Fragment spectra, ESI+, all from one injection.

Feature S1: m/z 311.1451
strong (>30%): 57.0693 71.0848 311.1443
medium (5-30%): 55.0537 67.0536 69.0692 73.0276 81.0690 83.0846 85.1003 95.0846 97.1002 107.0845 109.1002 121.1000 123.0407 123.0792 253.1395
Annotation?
Best ion formula, uncertain: C14H24NaO6+. Elutes at 12.5 min.
Fragment ions: 55.0537 = C4H7+; 57.0693 = C4H9+; 67.0536 = C5H7+; 69.0692 = C5H9+; 71.0848 = C5H11+; 73.0276 = C3H5O2+; 81.0690 = C6H9+; 83.0846 = C6H11+; 85.1003 = C6H13+; 95.0846 = C7H11+; 97.1002 = C7H13+; 107.0845 = C8H11+; 109.1002 = C8H13+; 121.1000 = C9H13+; 123.0407 = C5H8NaO2+; 123.0792 = C8H11O+; 253.1395 = C12H22NaO4+; 311.1443 = C14H24NaO6+ precursor

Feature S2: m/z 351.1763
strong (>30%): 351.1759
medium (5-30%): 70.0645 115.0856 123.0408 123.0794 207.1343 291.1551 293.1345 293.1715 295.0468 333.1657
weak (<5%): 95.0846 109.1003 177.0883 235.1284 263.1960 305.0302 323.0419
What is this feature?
Losses from the precursor: H2O to 333.1657, C2H4O2 to 291.1551. Fragments with one fitting formula: 115.0856 C5H11N2O+, 109.1003 C8H13+, 95.0846 C7H11+, 70.0645 C4H8N+. Tentative formulas, best first: C15H23N6O4+ (score 0.33, explains 87%). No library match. Elutes at 12.4 min.

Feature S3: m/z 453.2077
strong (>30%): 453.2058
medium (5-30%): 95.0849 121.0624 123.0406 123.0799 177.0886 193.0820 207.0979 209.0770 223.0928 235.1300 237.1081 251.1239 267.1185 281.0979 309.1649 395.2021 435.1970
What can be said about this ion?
Best ion formula, uncertain: C21H34NaO9+. Elutes at 12.4 min.
Fragment ions: 95.0849 = C7H11+; 121.0624 = C6H10NaO+; 123.0406 = C5H8NaO2+; 123.0799 = C8H11O+; 193.0820 = C9H14NaO3+; 207.0979 = C10H16NaO3+; 209.0770 = C9H14NaO4+; 223.0928 = C10H16NaO4+; 235.1300 = C14H19O3+; 237.1081 = C11H18NaO4+; 251.1239 = C12H20NaO4+; 267.1185 = C12H20NaO5+; 281.0979 = C12H18NaO6+; 309.1649 = C15H26NaO5+; 435.1970 = C21H32NaO8+; 453.2058 = C21H34NaO9+ precursor

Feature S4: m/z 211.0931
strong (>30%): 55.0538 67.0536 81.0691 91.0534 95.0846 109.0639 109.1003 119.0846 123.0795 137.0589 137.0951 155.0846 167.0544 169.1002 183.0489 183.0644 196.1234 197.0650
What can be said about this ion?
Best ion formula, uncertain: C9H16NaO4+. This spectrum alone may not be enough to confirm it. Elutes at 12.5 min.
Fragment ions: 55.0538 = C4H7+; 67.0536 = C5H7+; 81.0691 = C6H9+; 91.0534 = C7H7+; 95.0846 = C7H11+; 109.0639 = C7H9O+; 109.1003 = C8H13+; 119.0846 = C9H11+; 123.0795 = C8H11O+; 137.0589 = C8H9O2+; 137.0951 = C9H13O+

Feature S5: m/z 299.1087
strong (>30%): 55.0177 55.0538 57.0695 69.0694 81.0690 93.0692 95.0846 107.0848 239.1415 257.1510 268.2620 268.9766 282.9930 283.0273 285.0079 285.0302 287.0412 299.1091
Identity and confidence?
Fragments with one fitting formula: 107.0848 C8H11+, 95.0846 C7H11+, 93.0692 C7H9+, 81.0690 C6H9+, 69.0694 C5H9+, 57.0695 C4H9+, 55.0538 C4H7+, 55.0177 C3H3O+. Formula: undetermined. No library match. Elutes at 12.4 min.

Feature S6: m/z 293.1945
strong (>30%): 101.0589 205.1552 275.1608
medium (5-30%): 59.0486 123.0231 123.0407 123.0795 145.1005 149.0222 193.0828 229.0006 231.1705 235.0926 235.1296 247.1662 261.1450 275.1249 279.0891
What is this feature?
Best ion formula, uncertain: C14H29O6+. Elutes at 12.4 min.

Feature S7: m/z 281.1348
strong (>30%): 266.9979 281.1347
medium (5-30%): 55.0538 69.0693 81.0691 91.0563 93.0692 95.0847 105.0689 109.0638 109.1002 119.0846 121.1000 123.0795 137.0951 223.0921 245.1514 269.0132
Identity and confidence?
Best ion formula, uncertain: C13H22NaO5+. Another ion of the same compound would help confirm this. Elutes at 12.4 min.
Fragment ions: 55.0538 = C4H7+; 69.0693 = C5H9+; 81.0691 = C6H9+; 93.0692 = C7H9+; 95.0847 = C7H11+; 105.0689 = C8H9+; 109.0638 = C7H9O+; 109.1002 = C8H13+; 119.0846 = C9H11+; 121.1000 = C9H13+; 123.0795 = C8H11O+; 137.0951 = C9H13O+; 223.0921 = C10H16NaO4+; 281.1347 = C13H22NaO5+ precursor

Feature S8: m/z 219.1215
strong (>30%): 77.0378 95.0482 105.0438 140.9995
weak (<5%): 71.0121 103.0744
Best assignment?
Best ion formula, uncertain: C10H19O5+. This spectrum alone may not be enough to confirm it. Elutes at 12.4 min.
Chance of each structure for C10H18O5 [M+H]+: diethyl 2-ethoxy-2-methylpropanedioate, CCOC(=O)C(C)(OCC)C(=O)OCC (0.05); ethyl 4,4-diethoxy-2-oxobutanoate, CCOC(=O)C(=O)CC(OCC)OCC (0.05); ethyl 4,4-diethoxy-3-oxobutanoate, CCOC(=O)CC(=O)C(OCC)OCC (0.03); other (0.87)
Fragment ions: 77.0378 = C6H5+; 95.0482 = C6H7O+

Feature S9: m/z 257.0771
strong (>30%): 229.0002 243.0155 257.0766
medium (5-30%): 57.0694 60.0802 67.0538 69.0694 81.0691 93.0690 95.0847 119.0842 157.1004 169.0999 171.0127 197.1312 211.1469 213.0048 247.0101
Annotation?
Fragments with one fitting formula: 157.1004 C12H13+, 119.0842 C9H11+, 95.0847 C7H11+, 93.0690 C7H9+, 81.0691 C6H9+, 69.0694 C5H9+, 67.0538 C5H7+, 60.0802 C3H10N+, 57.0694 C4H9+. Formula: undetermined. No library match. Elutes at 12.4 min.

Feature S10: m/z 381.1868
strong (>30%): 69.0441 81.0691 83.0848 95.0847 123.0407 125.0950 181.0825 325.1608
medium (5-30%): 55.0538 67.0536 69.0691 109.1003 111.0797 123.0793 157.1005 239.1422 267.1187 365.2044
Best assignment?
Best ion formula, uncertain: C18H30NaO7+. A better scan would help confirm this. Elutes at 12.4 min.
Fragment ions: 55.0538 = C4H7+; 67.0536 = C5H7+; 69.0691 = C5H9+; 81.0691 = C6H9+; 83.0848 = C6H11+; 95.0847 = C7H11+; 109.1003 = C8H13+; 111.0797 = C7H11O+; 123.0407 = C5H8NaO2+; 123.0793 = C8H11O+; 125.0950 = C8H13O+; 157.1005 = C12H13+; 181.0825 = C8H14NaO3+; 239.1422 = C17H19O+; 267.1187 = C12H20NaO5+

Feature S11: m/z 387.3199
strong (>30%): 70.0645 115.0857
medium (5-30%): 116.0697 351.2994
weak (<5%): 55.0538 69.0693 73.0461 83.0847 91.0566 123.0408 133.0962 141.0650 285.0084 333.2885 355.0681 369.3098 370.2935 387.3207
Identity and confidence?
Tentatively 3-hydroxyhexadecanoyl ornithine, CCCCCCCCCCCCCC(O)CC(=O)NC(CCCN)C(=O)O or a related isomer (C21H42N2O4, [M+H]+). Likely class: Carboxylic acids and derivatives. Elutes at 12.4 min.
Chance of each structure for C21H42N2O4 [M+H]+: 3-hydroxyhexadecanoyl ornithine, CCCCCCCCCCCCCC(O)CC(=O)NC(CCCN)C(=O)O (0.55); other (0.45)
Fragment ions: 70.0645 = C4H8N+; 115.0857 = C5H11N2O+; 116.0697 = C5H10NO2+; 133.0962 = C5H13N2O2+; 351.2994 = C21H39N2O2+; 369.3098 = C21H41N2O3+; 387.3207 = C21H43N2O4+ precursor

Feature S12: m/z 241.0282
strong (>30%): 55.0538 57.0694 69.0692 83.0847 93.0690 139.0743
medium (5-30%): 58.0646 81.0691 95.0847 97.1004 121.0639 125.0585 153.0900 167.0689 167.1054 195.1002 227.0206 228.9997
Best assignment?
Composition C12H10NaO2S+; not identified further. Another ion of the same compound would help confirm this. Elutes at 12.4 min.

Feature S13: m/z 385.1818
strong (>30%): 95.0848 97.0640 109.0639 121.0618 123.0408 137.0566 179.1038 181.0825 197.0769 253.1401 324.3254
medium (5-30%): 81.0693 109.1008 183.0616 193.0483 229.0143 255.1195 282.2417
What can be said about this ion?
Losses from the precursor: C5H8O4 to 253.1401. Fragments with one fitting formula: 109.1008 C8H13+, 95.0848 C7H11+, 81.0693 C6H9+. Tentative formulas, best first: C17H30NaO8+ (score 0.17, explains 87%). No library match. Elutes at 12.4 min.

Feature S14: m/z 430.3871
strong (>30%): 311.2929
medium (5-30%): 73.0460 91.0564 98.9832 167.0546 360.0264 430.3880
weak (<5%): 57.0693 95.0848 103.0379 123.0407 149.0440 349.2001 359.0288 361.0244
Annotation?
Best ion formula, uncertain: C25H52NO4+. Elutes at 12.5 min.
Fragment ions: 311.2929 = C20H39O2+; 430.3880 = C25H52NO4+ precursor

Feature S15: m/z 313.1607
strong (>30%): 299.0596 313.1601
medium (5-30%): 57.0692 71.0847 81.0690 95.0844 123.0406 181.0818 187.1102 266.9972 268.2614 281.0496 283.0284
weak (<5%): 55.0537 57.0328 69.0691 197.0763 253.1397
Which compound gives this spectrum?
Fragments with one fitting formula: 95.0844 C7H11+, 81.0690 C6H9+, 71.0847 C5H11+, 69.0691 C5H9+, 57.0692 C4H9+, 57.0328 C3H5O+, 55.0537 C4H7+. Formula: undetermined. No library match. Elutes at 12.4 min.

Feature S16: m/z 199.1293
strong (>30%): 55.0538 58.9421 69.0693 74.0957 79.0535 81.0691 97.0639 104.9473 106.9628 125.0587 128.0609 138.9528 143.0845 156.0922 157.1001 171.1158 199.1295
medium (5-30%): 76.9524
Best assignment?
Fragments with one fitting formula: 125.0587 C7H9O2+, 74.0957 C4H12N+. Formula: undetermined. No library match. Elutes at 12.4 min.

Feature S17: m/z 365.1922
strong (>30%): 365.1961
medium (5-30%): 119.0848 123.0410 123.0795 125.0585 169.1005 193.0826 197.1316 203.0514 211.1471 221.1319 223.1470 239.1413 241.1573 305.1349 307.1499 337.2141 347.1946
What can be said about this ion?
Fragments with one fitting formula: 169.1005 C13H13+, 123.0795 C8H11O+, 119.0848 C9H11+. Formula: undetermined. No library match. Elutes at 12.4 min.

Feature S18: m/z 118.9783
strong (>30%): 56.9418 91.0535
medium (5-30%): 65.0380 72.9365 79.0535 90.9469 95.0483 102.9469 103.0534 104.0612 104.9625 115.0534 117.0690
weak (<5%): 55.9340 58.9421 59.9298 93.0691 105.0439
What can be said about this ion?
Likely iron adduct ion: FeC2H7O2+. Elutes at 12.4 min.

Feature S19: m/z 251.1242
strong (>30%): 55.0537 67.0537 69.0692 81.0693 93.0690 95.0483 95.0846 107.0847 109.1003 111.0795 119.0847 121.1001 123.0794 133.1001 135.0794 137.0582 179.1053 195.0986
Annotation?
Best ion formula, uncertain: C12H20NaO4+. This spectrum alone may not be enough to confirm it. Elutes at 12.4 min.
Fragment ions: 55.0537 = C4H7+; 67.0537 = C5H7+; 69.0692 = C5H9+; 81.0693 = C6H9+; 93.0690 = C7H9+; 95.0483 = C6H7O+; 95.0846 = C7H11+; 107.0847 = C8H11+; 109.1003 = C8H13+; 111.0795 = C7H11O+; 119.0847 = C9H11+; 121.1001 = C9H13+; 123.0794 = C8H11O+; 133.1001 = C10H13+; 135.0794 = C9H11O+; 137.0582 = C8H9O2+; 179.1053 = C11H15O2+; 195.0986 = C9H16NaO3+

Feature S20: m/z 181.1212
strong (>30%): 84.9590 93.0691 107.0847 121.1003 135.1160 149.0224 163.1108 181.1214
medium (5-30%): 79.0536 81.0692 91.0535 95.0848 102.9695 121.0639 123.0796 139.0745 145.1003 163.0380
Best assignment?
Tentatively Dihydroactinidiolide, CC1(C)CCCC2(C)OC(=O)C=C12 (C11H16O2, [M+H]+). Elutes at 12.5 min.
Chance of each structure for C11H16O2 [M+H]+: Dihydroactinidiolide, CC1(C)CCCC2(C)OC(=O)C=C12 (0.56); 6,6,8-trimethyl-2-oxabicyclo[3.3.1]non-7-en-3-one, CC1=CC(C)(C)C2CC(=O)OC1C2 (0.05); CC1=C(C)C2(C)CC(=O)OC2(C)C1 (0.03); 2-(3,3-dimethyl-2-bicyclo[2.2.1]heptanylidene)acetic acid, CC1(C)C(=CC(=O)O)C2CCC1C2 (0.03); other (0.33)
Fragment ions: 79.0536 = C6H7+; 81.0692 = C6H9+; 91.0535 = C7H7+; 93.0691 = C7H9+; 95.0848 = C7H11+; 107.0847 = C8H11+; 121.0639 = C8H9O+; 121.1003 = C9H13+; 123.0796 = C8H11O+; 135.1160 = C10H15+; 139.0745 = C8H11O2+; 145.1003 = C11H13+; 163.1108 = C11H15O+; 181.1214 = C11H17O2+ precursor

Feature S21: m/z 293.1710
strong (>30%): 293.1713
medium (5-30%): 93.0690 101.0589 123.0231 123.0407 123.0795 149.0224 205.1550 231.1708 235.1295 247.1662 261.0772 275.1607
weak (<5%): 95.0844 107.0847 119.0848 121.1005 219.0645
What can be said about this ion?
C15H26NaO4+; most likely C15H26O4 as [M+Na]+. No structure assigned. Elutes at 12.5 min.
Fragment ions: 93.0690 = C7H9+; 95.0844 = C7H11+; 101.0589 = C5H9O2+; 107.0847 = C8H11+; 119.0848 = C9H11+; 121.1005 = C9H13+; 123.0407 = C5H8NaO2+; 123.0795 = C8H11O+; 205.1550 = C12H22NaO+; 231.1708 = C14H24NaO+; 235.1295 = C12H20NaO3+; 247.1662 = C14H24NaO2+; 275.1607 = C15H24NaO3+; 293.1713 = C15H26NaO4+ precursor

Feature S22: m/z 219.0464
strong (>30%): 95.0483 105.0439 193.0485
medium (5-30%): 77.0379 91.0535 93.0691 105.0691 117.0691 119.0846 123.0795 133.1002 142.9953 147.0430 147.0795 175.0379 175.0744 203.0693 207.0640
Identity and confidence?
[M+H]+ of C12H10O2S, probably Diphenylsulfone, O=S(=O)(c1ccccc1)c1ccccc1. Elutes at 12.5 min.
Chance of each structure for C12H10O2S [M+H]+: Diphenylsulfone, O=S(=O)(c1ccccc1)c1ccccc1 (0.71); other (0.29)
Fragment ions: 77.0379 = C6H5+ phenyl; 91.0535 = C7H7+; 95.0483 = C6H7O+; 105.0691 = C8H9+; 117.0691 = C9H9+; 119.0846 = C9H11+; 147.0430 = C9H7O2+; 147.0795 = C10H11O+; 175.0744 = C11H11O2+

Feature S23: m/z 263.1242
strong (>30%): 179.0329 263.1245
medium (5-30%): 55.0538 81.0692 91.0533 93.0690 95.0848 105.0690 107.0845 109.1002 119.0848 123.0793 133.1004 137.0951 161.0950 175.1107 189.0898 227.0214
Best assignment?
C13H20NaO4+; most likely C13H20O4 as [M+Na]+. No structure assigned. A better scan would help confirm this. Elutes at 12.5 min.
Fragment ions: 55.0538 = C4H7+; 81.0692 = C6H9+; 91.0533 = C7H7+; 93.0690 = C7H9+; 95.0848 = C7H11+; 105.0690 = C8H9+; 107.0845 = C8H11+; 109.1002 = C8H13+; 119.0848 = C9H11+; 123.0793 = C8H11O+; 133.1004 = C10H13+; 137.0951 = C9H13O+; 161.0950 = C11H13O+; 175.1107 = C12H15O+; 189.0898 = C12H13O2+; 263.1245 = C13H20NaO4+ precursor

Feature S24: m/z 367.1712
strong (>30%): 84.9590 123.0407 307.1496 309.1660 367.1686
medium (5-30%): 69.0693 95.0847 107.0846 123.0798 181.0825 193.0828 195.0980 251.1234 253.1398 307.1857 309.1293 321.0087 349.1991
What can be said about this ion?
Best ion formula, uncertain: C17H28NaO7+. Elutes at 12.4 min.
Fragment ions: 69.0693 = C5H9+; 95.0847 = C7H11+; 107.0846 = C8H11+; 123.0407 = C5H8NaO2+; 123.0798 = C8H11O+; 181.0825 = C8H14NaO3+; 193.0828 = C9H14NaO3+; 195.0980 = C9H16NaO3+; 251.1234 = C12H20NaO4+; 253.1398 = C12H22NaO4+; 307.1496 = C15H24NaO5+; 367.1686 = C17H28NaO7+ precursor

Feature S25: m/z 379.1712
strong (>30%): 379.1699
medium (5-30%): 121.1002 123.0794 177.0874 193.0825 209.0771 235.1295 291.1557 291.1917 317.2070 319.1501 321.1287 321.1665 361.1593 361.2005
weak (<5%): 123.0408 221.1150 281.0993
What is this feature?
Best ion formula, uncertain: C18H28NaO7+. Elutes at 12.4 min.
Fragment ions: 121.1002 = C9H13+; 123.0408 = C5H8NaO2+; 123.0794 = C8H11O+; 177.0874 = C9H14NaO2+; 193.0825 = C9H14NaO3+; 209.0771 = C9H14NaO4+; 221.1150 = C13H17O3+; 235.1295 = C12H20NaO3+; 281.0993 = C14H17O6+; 319.1501 = C16H24NaO5+; 321.1287 = C15H22NaO6+; 321.1665 = C18H25O5+; 361.1593 = C18H26NaO6+; 379.1699 = C18H28NaO7+ precursor

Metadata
Instrument: Orbitrap Fusion Lumos
Study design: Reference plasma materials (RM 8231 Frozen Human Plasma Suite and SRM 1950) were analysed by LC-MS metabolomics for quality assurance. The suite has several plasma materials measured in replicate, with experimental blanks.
Run type: blank
Method: C18 HSS T3, positive mode
Study: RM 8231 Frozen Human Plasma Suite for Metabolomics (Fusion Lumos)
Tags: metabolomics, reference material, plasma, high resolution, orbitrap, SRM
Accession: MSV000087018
